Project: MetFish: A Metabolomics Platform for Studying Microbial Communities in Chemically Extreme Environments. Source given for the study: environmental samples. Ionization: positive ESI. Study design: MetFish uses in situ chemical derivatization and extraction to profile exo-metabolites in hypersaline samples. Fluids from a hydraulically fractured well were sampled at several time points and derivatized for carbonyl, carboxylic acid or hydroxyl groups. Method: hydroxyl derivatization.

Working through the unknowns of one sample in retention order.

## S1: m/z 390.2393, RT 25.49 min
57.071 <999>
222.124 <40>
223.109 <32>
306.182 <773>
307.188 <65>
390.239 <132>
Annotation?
Candidate ion formulas, none certain: C21H32N3O4+ (76% of fragment height). Top candidate: [M+H]+ of C21H31N3O4. Under C21H32N3O4+: fragments: 306.182 C16H24N3O3+, 222.124 C11H16N3O2+, 57.071 C4H9+. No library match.

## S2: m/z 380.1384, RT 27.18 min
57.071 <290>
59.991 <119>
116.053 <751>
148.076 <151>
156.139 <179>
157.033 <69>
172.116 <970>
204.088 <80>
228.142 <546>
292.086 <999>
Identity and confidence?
Candidate ion formulas, none certain: C15H26NO8S+ (93% of fragment height). Under C15H26NO8S+: peaks explained: 292.086 C11H18NO6S+, 228.142 C12H22NOS+, 204.088 C8H14NO5+, 172.116 C9H18NS+, 157.033 C7H9O2S+, 156.139 C9H18NO+, 57.071 C4H9+. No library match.

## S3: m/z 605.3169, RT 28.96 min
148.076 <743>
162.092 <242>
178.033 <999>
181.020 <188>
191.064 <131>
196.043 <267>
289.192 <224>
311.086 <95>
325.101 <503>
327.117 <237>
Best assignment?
Fragments with one fitting formula: 148.076 C9H10NO+. No formula scored well. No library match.

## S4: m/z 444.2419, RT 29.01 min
172.116 <59>
181.053 <58> C9H10ClN2+
182.037 <651> C9H9ClNO+
183.041 <25>
195.069 <243> C10H12ClN2+
264.196 <43>
289.192 <57> C17H25N2O2+
315.090 <263>
316.094 <25>
444.243 <999> C25H35ClN3O2+ precursor
What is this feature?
C25H35ClN3O2+; most likely C25H34ClN3O2 as [M+H]+. No structure assigned. Class: Benzene and substituted derivatives.

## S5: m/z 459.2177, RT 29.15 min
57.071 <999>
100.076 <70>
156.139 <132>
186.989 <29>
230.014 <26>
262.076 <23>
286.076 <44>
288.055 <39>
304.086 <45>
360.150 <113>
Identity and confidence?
Fragments with one fitting formula: 156.139 C9H18NO+, 100.076 C5H10NO+. No formula scored well. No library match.

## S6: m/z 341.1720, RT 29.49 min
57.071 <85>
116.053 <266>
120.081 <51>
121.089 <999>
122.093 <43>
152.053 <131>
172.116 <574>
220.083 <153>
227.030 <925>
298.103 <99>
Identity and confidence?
Fragments with one fitting formula: 120.081 C8H10N+, 57.071 C4H9+. No formula scored well. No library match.

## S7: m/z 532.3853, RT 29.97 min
57.071 <423> C4H9+
87.045 <99> C4H7O2+
89.060 <999>
121.065 <350> C8H9O+
133.086 <594>
147.081 <122> C10H11O+
165.092 <293> C10H13O2+
177.113 <98>
233.191 <325> C16H25O+
277.217 <372> C18H29O2+
Annotation?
Tentatively CC(C)(C)CC(C)(C)c1ccc(OCCOCCOCCOCCOCCOCCOCCO)cc1 or a related isomer (C28H50O8, [M+NH4]+). Class: Benzene and substituted derivatives.
Structure candidates for C28H50O8 [M+NH4]+, most likely first: CC(C)(C)CC(C)(C)c1ccc(OCCOCCOCCOCCOCCOCCOCCO)cc1: 46% | not listed: 54%

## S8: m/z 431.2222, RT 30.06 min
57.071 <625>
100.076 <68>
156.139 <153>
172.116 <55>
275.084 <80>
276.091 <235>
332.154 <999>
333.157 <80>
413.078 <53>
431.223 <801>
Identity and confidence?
Fragments with one fitting formula: 100.076 C5H10NO+, 57.071 C4H9+. Candidate ion formulas, none certain: C20H35N2O6S+ (78% of fragment height). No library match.

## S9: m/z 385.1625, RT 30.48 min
57.071 <999> C4H9+
100.076 <127> C5H10NO+
152.053 <80> C8H10NS+
156.139 <390> C9H18NO+
164.071 <81> C9H10NO2+
165.079 <173> C9H11NO2+•
181.020 <102> C8H7NO2S+•
196.043 <198> C9H10NO2S+
212.020 <381> C9H10NOS2+
367.152 <27>
Identity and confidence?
Best ion formula, uncertain: C18H29N2O3S2+.

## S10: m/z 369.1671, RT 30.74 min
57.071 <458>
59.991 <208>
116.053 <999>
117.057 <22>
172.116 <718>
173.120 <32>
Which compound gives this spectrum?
Candidate ion formulas, none certain: C18H29N2O2S2+ (90% of fragment height). Top candidate: [M+H]+ of C18H28N2O2S2. Under C18H29N2O2S2+: assigned ions: 172.116 C9H18NS+, 116.053 C5H10NS+, 59.991 CH2NS+, 57.071 C4H9+. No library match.

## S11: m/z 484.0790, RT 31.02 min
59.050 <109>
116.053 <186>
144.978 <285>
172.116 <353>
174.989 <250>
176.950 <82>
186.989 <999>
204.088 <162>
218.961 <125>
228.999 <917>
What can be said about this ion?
Fragments with one fitting formula: 59.050 C3H7O+. No formula scored well. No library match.

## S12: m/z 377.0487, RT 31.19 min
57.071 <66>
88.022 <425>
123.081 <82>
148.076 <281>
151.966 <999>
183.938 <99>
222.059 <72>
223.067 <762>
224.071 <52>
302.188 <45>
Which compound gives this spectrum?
Fragments with one fitting formula: 123.081 C8H11O+, 57.071 C4H9+. Candidate ion formulas, none certain: C13H17N2O7S2+ (83% of fragment height). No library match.

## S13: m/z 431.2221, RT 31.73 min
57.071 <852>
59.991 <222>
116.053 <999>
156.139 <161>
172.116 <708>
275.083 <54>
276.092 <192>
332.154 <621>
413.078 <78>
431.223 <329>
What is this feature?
Fragments with one fitting formula: 57.071 C4H9+. Candidate ion formulas, none certain: C20H35N2O6S+ (80% of fragment height). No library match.

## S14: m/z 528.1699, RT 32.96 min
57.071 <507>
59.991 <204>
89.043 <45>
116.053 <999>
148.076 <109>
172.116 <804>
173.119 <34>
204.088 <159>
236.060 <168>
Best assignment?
Fragments with one fitting formula: 57.071 C4H9+. Candidate ion formulas, none certain: C27H30NO8S+ (85% of fragment height). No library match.

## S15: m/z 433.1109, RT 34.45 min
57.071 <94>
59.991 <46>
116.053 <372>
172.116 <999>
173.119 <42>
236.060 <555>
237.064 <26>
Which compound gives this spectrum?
Fragments with one fitting formula: 57.071 C4H9+. Candidate ion formulas, none certain: C17H25N2O7S2+ (84% of fragment height). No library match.

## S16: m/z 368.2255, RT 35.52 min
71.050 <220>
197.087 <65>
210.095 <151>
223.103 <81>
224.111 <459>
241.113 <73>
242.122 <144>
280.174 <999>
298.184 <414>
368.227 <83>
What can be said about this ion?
Candidate ion formulas, none certain: C20H34NO3S+ (77% of fragment height). Top candidate: [M+H]+ of C20H33NO3S. Under C20H34NO3S+: peaks explained: 298.184 C16H28NO2S+, 280.174 C16H26NOS+, 242.122 C12H20NO2S+, 224.111 C12H18NOS+, 210.095 C11H16NOS+, 71.050 C4H7O+. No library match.

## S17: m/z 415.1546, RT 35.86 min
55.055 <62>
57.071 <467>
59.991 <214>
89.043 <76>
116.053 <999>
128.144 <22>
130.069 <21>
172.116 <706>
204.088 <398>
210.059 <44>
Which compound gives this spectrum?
Fragments with one fitting formula: 57.071 C4H9+. Candidate ion formulas, none certain: C18H27N2O7S+ (90% of fragment height). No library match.

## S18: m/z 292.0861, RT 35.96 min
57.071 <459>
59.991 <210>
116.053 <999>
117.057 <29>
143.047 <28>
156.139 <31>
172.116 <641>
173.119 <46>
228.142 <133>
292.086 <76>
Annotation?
Precursor loses C6H8O6 to 116.053. Fragments with one fitting formula: 57.071 C4H9+. Candidate ion formulas, none certain: C11H18NO6S+ (73% of fragment height). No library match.

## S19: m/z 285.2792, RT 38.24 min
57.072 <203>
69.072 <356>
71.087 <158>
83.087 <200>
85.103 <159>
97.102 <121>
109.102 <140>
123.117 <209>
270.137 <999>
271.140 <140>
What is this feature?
The ion is C18H37O2+. This scan alone may not settle the call. Some main peaks are unassigned, so the spectrum may be mixed.

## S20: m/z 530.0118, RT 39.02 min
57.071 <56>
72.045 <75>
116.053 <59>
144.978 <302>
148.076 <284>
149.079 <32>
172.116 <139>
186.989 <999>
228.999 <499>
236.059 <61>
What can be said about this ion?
Fragments with one fitting formula: 72.045 C3H6NO+, 57.071 C4H9+. No formula scored well. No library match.

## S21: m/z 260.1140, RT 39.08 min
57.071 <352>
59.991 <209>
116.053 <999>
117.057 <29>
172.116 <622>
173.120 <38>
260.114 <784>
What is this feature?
Candidate ion formulas, none certain: C12H22NOS2+ (85% of fragment height). Top candidate: [M+H]+ of C12H21NOS2. Under C12H22NOS2+: fragment formulas: 172.116 C9H18NS+, 116.053 C5H10NS+, 59.991 CH2NS+, 57.071 C4H9+. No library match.

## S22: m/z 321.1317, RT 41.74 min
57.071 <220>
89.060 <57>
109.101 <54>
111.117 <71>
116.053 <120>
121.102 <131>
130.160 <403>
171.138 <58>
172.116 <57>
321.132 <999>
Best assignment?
Fragments with one fitting formula: 130.160 C8H20N+, 121.102 C9H13+, 111.117 C8H15+, 109.101 C8H13+, 89.060 C4H9O2+, 57.071 C4H9+. No formula scored well. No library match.
